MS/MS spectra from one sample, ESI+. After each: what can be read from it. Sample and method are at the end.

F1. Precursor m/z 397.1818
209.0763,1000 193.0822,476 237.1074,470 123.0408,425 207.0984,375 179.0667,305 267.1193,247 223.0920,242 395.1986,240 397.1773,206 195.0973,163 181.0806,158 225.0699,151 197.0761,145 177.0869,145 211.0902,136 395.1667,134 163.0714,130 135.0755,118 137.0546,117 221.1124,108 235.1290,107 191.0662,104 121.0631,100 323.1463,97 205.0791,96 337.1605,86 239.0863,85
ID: Likely formula C18H30O8 ([M+Na]+, ion C18H30NaO8+). It comes off at 12.4 min.
Fragment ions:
- m/z 121.0631 C8H9O+
- m/z 135.0755 C7H12NaO+
- m/z 137.0546 C6H10NaO2+
- m/z 163.0714 C8H12NaO2+
- m/z 177.0869 C9H14NaO2+
- m/z 197.0761 C8H14NaO4+
- m/z 205.0791 C10H14NaO3+
- m/z 211.0902 C9H16NaO4+
- m/z 225.0699 C9H14NaO5+
- m/z 235.1290 C12H20NaO3+
- m/z 397.1773 precursor

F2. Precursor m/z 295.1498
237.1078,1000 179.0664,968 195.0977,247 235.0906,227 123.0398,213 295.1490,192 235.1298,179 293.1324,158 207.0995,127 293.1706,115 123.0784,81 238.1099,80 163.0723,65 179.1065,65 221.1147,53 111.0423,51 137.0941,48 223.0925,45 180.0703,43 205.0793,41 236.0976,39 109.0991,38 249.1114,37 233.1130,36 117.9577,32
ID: Best ion formula, uncertain: C14H24NaO5+. It comes off at 12.2 min.
Fragment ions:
- m/z 163.0723 C8H12NaO2+
- m/z 179.0664 C8H12NaO3+
- m/z 179.1065 C11H15O2+
- m/z 205.0793 C10H14NaO3+ loss of C4H10O2
- m/z 235.0906 C11H16NaO4+ loss of C3H8O
- m/z 295.1490 precursor
Structure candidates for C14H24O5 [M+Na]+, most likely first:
- 1,2-bis[(4S)-2,2-dimethyl-1,3-dioxolan-4-yl]but-3-en-2-ol, C=CC(O)(CC1COC(C)(C)O1)C1COC(C)(C)O1 (0.16)
- not listed (0.84)

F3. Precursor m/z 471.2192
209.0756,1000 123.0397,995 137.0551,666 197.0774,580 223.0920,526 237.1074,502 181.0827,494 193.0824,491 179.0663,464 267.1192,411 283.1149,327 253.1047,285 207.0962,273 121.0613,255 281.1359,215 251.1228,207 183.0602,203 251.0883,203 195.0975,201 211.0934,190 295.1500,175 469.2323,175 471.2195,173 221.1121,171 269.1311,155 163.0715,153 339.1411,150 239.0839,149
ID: Best ion formula, uncertain: C21H36NaO10+. This ion alone may not settle the call. It comes off at 12.5 min.
Fragment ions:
- m/z 121.0613 C6H10NaO+
- m/z 137.0551 C6H10NaO2+
- m/z 163.0715 C8H12NaO2+
- m/z 179.0663 C8H12NaO3+
- m/z 183.0602 C7H12NaO4+
- m/z 207.0962 C10H16NaO3+
- m/z 221.1121 C11H18NaO3+
- m/z 269.1311 C12H22NaO5+
- m/z 339.1411 C15H24NaO7+
- m/z 471.2195 precursor

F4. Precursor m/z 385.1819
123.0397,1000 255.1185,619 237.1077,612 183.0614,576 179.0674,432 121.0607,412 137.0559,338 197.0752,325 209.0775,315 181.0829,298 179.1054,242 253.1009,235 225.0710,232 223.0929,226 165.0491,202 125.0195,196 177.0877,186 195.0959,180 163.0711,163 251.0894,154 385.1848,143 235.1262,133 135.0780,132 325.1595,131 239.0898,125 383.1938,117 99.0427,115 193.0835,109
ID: Best ion formula, uncertain: C17H30NaO8+. It comes off at 12.3 min.
Fragment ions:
- m/z 99.0427 C5H7O2+
- m/z 121.0607 C6H10NaO+
- m/z 125.0195 C4H6NaO3+
- m/z 137.0559 C6H10NaO2+
- m/z 163.0711 C8H12NaO2+
- m/z 165.0491 C7H10NaO3+
- m/z 179.1054 C11H15O2+
- m/z 195.0959 C9H16NaO3+
- m/z 197.0752 C8H14NaO4+
- m/z 223.0929 C10H16NaO4+
- m/z 225.0710 C9H14NaO5+
- m/z 235.1262 C12H20NaO3+
- m/z 251.0894 C11H16NaO5+
- m/z 253.1009 C11H18NaO5+
- m/z 325.1595 C15H26NaO6+ loss of C2H4O2

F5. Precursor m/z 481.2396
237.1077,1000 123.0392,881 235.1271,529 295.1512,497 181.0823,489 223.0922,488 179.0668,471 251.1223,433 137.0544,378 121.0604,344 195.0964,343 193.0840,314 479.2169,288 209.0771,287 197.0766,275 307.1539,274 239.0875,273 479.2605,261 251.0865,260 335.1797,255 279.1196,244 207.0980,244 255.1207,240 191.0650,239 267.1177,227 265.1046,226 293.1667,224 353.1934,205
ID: Likely formula C23H38O9 ([M+Na]+, ion C23H38NaO9+). This scan alone may not settle the call. It comes off at 12.4 min.
Fragment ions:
- m/z 121.0604 C6H10NaO+
- m/z 137.0544 C6H10NaO2+
- m/z 191.0650 C9H12NaO3+
- m/z 193.0840 C11H13O3+
- m/z 195.0964 C9H16NaO3+
- m/z 235.1271 C12H20NaO3+
- m/z 293.1667 C15H26NaO4+
- m/z 307.1539 C17H23O5+
- m/z 335.1797 C17H28NaO5+

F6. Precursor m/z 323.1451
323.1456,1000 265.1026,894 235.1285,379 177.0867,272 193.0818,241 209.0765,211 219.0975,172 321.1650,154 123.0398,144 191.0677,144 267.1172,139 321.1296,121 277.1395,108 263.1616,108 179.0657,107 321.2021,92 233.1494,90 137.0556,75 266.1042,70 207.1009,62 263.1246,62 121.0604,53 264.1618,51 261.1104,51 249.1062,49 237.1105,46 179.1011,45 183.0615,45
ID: Likely formula C15H24O6 ([M+Na]+, ion C15H24NaO6+). It comes off at 12.6 min.
Fragment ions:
- m/z 121.0604 C6H10NaO+
- m/z 137.0556 C6H10NaO2+
- m/z 177.0867 C9H14NaO2+
- m/z 179.0657 C8H12NaO3+
- m/z 179.1011 C9H16NaO2+
- m/z 191.0677 C9H12NaO3+
- m/z 207.1009 C12H15O3+
- m/z 249.1062 C12H18NaO4+ loss of C3H6O2
- m/z 277.1395 C14H22NaO4+ loss of CH2O2
- m/z 323.1456 precursor

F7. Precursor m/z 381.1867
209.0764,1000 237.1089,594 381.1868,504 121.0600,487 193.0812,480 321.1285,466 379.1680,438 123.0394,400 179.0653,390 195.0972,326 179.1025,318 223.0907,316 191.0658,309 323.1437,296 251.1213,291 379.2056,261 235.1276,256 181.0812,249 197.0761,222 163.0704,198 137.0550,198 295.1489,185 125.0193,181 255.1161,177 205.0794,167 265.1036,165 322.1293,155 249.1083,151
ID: Best ion formula, uncertain: C18H30NaO7+. This scan alone may not settle the call. It comes off at 12.5 min.
Fragment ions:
- m/z 121.0600 C6H10NaO+
- m/z 125.0193 C4H6NaO3+
- m/z 137.0550 C6H10NaO2+
- m/z 163.0704 C8H12NaO2+
- m/z 179.0653 C8H12NaO3+
- m/z 179.1025 C9H16NaO2+
- m/z 191.0658 C9H12NaO3+
- m/z 193.0812 C9H14NaO3+
- m/z 195.0972 C9H16NaO3+
- m/z 197.0761 C8H14NaO4+
- m/z 205.0794 C10H14NaO3+
- m/z 223.0907 C10H16NaO4+
- m/z 235.1276 C12H20NaO3+
- m/z 249.1083 C12H18NaO4+
- m/z 251.1213 C12H20NaO4+
- m/z 255.1161 C11H20NaO5+
- m/z 265.1036 C12H18NaO5+
- m/z 321.1285 C15H22NaO6+ loss of C3H8O
- m/z 381.1868 precursor

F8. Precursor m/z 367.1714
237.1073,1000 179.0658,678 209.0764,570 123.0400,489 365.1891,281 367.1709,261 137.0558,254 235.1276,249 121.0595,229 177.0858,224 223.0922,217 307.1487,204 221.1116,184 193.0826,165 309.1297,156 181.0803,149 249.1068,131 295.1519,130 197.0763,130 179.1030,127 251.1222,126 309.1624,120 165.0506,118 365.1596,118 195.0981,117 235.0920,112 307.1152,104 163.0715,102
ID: Best ion formula, uncertain: C17H28NaO7+. This spectrum alone may not be enough to confirm it. It comes off at 12.3 min.
Fragment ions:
- m/z 121.0595 C6H10NaO+
- m/z 137.0558 C6H10NaO2+
- m/z 163.0715 C8H12NaO2+
- m/z 165.0506 C7H10NaO3+
- m/z 177.0858 C9H14NaO2+
- m/z 179.0658 C8H12NaO3+
- m/z 197.0763 C8H14NaO4+
- m/z 221.1116 C11H18NaO3+
- m/z 235.0920 C11H16NaO4+
- m/z 235.1276 C12H20NaO3+
- m/z 307.1152 C14H20NaO6+ loss of C3H8O
- m/z 307.1487 C15H24NaO5+ loss of C2H4O2
- m/z 309.1624 C15H26NaO5+ loss of C2H2O2
- m/z 367.1709 precursor

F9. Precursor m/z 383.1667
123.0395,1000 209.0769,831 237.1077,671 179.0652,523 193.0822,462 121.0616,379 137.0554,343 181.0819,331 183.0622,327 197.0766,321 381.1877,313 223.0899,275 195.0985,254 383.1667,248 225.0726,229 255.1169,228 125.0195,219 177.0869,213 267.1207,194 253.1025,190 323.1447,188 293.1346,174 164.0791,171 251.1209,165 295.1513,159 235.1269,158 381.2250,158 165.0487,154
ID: Likely formula C17H28O8 ([M+Na]+, ion C17H28NaO8+). It comes off at 12.5 min.
Fragment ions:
- m/z 121.0616 C6H10NaO+
- m/z 125.0195 C4H6NaO3+
- m/z 137.0554 C6H10NaO2+
- m/z 165.0487 C7H10NaO3+
- m/z 177.0869 C9H14NaO2+
- m/z 179.0652 C8H12NaO3+
- m/z 223.0899 C10H16NaO4+
- m/z 235.1269 C12H20NaO3+
- m/z 251.1209 C12H20NaO4+
- m/z 255.1169 C11H20NaO5+
- m/z 383.1667 precursor

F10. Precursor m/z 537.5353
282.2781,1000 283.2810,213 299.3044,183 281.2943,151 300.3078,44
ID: Tentatively N-[2-(hexadecanoylamino)ethyl]hexadecanamide, CCCCCCCCCCCCCCCC(=O)NCCNC(=O)CCCCCCCCCCCCCCC or a related isomer (C34H68N2O2, [M+H]+). Likely class: Fatty Acyls. It comes off at 11.7 min.
Fragment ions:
- m/z 281.2943 C18H37N2+
- m/z 282.2781 C18H36NO+
- m/z 299.3044 C18H39N2O+
Structure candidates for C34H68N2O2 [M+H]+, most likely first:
- N-[2-(hexadecanoylamino)ethyl]hexadecanamide, CCCCCCCCCCCCCCCC(=O)NCCNC(=O)CCCCCCCCCCCCCCC (0.68)
- not listed (0.32)

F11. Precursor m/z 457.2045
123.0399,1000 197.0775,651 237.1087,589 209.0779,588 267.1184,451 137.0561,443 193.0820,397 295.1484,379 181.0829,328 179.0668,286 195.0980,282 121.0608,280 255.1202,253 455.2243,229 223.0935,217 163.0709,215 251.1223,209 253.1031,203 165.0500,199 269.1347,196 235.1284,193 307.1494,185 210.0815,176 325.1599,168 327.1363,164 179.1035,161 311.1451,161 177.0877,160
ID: Likely formula C20H34O10 ([M+Na]+, ion C20H34NaO10+). This scan alone may not settle the call. It comes off at 12.1 min.
Fragment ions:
- m/z 121.0608 C6H10NaO+
- m/z 137.0561 C6H10NaO2+
- m/z 163.0709 C8H12NaO2+
- m/z 165.0500 C7H10NaO3+
- m/z 295.1484 C14H24NaO5+
- m/z 325.1599 C15H26NaO6+
- m/z 327.1363 C14H24NaO7+

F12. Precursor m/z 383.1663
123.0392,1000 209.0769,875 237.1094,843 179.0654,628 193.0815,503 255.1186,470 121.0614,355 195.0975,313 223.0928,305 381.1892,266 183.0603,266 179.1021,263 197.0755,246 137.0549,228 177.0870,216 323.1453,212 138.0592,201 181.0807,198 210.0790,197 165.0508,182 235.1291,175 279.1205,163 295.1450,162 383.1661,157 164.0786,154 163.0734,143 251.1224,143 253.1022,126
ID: Likely formula C17H28O8 ([M+Na]+, ion C17H28NaO8+). It comes off at 12.3 min.
Fragment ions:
- m/z 121.0614 C6H10NaO+
- m/z 137.0549 C6H10NaO2+
- m/z 163.0734 C10H11O2+
- m/z 165.0508 C7H10NaO3+
- m/z 177.0870 C9H14NaO2+
- m/z 179.0654 C8H12NaO3+
- m/z 179.1021 C9H16NaO2+
- m/z 183.0603 C7H12NaO4+
- m/z 193.0815 C9H14NaO3+
- m/z 197.0755 C8H14NaO4+
- m/z 251.1224 C12H20NaO4+
- m/z 383.1661 precursor

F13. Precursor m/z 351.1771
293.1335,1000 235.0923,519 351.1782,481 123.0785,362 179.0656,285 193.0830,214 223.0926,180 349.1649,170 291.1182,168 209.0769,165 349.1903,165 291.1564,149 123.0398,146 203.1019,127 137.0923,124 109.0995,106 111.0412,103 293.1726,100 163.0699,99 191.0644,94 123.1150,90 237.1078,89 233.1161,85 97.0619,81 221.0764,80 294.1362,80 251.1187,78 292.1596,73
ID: Best ion formula, uncertain: C17H28NaO6+. It comes off at 11.8 min.
Fragment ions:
- m/z 137.0923 C7H14NaO+
- m/z 163.0699 C8H12NaO2+
- m/z 179.0656 C8H12NaO3+
- m/z 191.0644 C9H12NaO3+
- m/z 203.1019 C11H16NaO2+
- m/z 221.0764 C10H14NaO4+
- m/z 233.1161 C14H17O3+
- m/z 235.0923 C11H16NaO4+
- m/z 291.1182 C14H20NaO5+ loss of C3H8O
- m/z 351.1782 precursor

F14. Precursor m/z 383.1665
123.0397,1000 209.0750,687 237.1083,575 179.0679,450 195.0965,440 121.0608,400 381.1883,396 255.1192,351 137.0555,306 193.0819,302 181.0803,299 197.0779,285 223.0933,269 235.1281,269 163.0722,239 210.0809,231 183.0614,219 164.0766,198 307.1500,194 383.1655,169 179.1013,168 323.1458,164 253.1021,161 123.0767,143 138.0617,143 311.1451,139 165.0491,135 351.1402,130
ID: Likely formula C17H28O8 ([M+Na]+, ion C17H28NaO8+). It comes off at 12.4 min.
Fragment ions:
- m/z 121.0608 C6H10NaO+
- m/z 123.0767 C6H12NaO+
- m/z 137.0555 C6H10NaO2+
- m/z 165.0491 C7H10NaO3+
- m/z 179.1013 C9H16NaO2+
- m/z 195.0965 C9H16NaO3+
- m/z 351.1402 C16H24NaO7+ loss of CH4O
- m/z 383.1655 precursor

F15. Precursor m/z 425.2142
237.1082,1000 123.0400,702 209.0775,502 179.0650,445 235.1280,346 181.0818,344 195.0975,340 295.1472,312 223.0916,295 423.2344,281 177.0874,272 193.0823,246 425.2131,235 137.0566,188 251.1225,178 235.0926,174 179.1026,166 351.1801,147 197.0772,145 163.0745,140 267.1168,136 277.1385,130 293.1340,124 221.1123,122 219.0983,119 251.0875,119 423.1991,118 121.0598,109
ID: Likely formula C20H34O8 ([M+Na]+, ion C20H34NaO8+). It comes off at 12.5 min.
Fragment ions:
- m/z 121.0598 C6H10NaO+
- m/z 163.0745 C10H11O2+
- m/z 179.0650 C8H12NaO3+
- m/z 179.1026 C9H16NaO2+
- m/z 221.1123 C11H18NaO3+
- m/z 235.0926 C11H16NaO4+
- m/z 251.0875 C11H16NaO5+
- m/z 277.1385 C14H22NaO4+
- m/z 293.1340 C14H22NaO5+
- m/z 295.1472 C14H24NaO5+
- m/z 351.1801 C19H27O6+ loss of CH7NaO2
- m/z 425.2131 precursor

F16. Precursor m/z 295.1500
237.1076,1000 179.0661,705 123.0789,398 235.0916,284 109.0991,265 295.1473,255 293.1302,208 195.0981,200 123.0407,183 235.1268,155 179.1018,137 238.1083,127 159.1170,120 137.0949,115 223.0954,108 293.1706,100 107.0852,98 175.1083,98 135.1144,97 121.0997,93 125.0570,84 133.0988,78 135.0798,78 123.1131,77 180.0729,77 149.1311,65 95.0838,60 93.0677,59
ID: Best ion formula, uncertain: C14H24NaO5+. This scan alone may not settle the call. It comes off at 11.7 min.
Fragment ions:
- m/z 107.0852 C8H11+
- m/z 121.0997 C9H13+
- m/z 123.0789 C8H11O+
- m/z 135.0798 C9H11O+
- m/z 137.0949 C9H13O+
- m/z 149.1311 C11H17+
- m/z 159.1170 C12H15+
- m/z 179.0661 C8H12NaO3+
- m/z 179.1018 C9H16NaO2+
- m/z 235.0916 C11H16NaO4+ loss of C3H8O
- m/z 235.1268 C12H20NaO3+ loss of C2H4O2
- m/z 295.1473 precursor

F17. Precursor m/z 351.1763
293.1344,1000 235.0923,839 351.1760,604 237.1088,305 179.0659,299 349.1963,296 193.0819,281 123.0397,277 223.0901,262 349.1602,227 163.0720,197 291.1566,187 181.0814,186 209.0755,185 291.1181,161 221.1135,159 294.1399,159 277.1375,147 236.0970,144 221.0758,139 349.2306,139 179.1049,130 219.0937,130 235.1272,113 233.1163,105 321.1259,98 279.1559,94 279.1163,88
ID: Likely formula C17H28O6 ([M+Na]+, ion C17H28NaO6+). This scan alone may not settle the call. It comes off at 12.4 min.
Fragment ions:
- m/z 179.0659 C8H12NaO3+
- m/z 179.1049 C11H15O2+
- m/z 221.0758 C10H14NaO4+
- m/z 223.0901 C10H16NaO4+
- m/z 233.1163 C14H17O3+
- m/z 235.0923 C11H16NaO4+
- m/z 235.1272 C12H20NaO3+
- m/z 279.1163 C13H20NaO5+ loss of C4H8O
- m/z 291.1181 C14H20NaO5+ loss of C3H8O
- m/z 321.1259 C15H22NaO6+ loss of C2H6
- m/z 351.1760 precursor

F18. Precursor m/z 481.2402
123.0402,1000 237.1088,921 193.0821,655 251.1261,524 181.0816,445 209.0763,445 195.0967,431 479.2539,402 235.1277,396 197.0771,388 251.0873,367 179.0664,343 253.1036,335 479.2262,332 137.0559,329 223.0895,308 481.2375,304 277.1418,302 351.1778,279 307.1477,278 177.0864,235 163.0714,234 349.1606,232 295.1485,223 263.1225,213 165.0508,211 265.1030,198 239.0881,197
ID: Likely formula C23H38O9 ([M+Na]+, ion C23H38NaO9+). This scan alone may not settle the call. It comes off at 12.5 min.
Fragment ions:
- m/z 137.0559 C6H10NaO2+
- m/z 163.0714 C8H12NaO2+
- m/z 165.0508 C7H10NaO3+
- m/z 177.0864 C9H14NaO2+
- m/z 195.0967 C9H16NaO3+
- m/z 223.0895 C10H16NaO4+
- m/z 251.1261 C14H19O4+
- m/z 277.1418 C16H21O4+
- m/z 349.1606 C17H26NaO6+
- m/z 481.2375 precursor

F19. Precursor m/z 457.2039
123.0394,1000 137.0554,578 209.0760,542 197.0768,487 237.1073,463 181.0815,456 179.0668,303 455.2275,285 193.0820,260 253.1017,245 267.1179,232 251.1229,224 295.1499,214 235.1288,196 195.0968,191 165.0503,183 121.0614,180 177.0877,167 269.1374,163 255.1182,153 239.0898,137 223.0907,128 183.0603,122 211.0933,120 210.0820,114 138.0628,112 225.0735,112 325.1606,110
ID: Likely formula C20H34O10 ([M+Na]+, ion C20H34NaO10+). This scan alone may not settle the call. It comes off at 12.7 min.
Fragment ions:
- m/z 121.0614 C6H10NaO+
- m/z 137.0554 C6H10NaO2+
- m/z 165.0503 C7H10NaO3+
- m/z 183.0603 C7H12NaO4+
- m/z 195.0968 C9H16NaO3+
- m/z 223.0907 C10H16NaO4+
- m/z 239.0898 C12H15O5+
- m/z 269.1374 C14H21O5+

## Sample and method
Source given for the study: food metagenome
Mass spectrometer: maXis
Sample metadata: material: not entered; method: C18 reverse phase UHPLC, ESI positive, Bruker maXis impact HD
Title: GFOP - Food - Beverage - Data set 1
MassIVE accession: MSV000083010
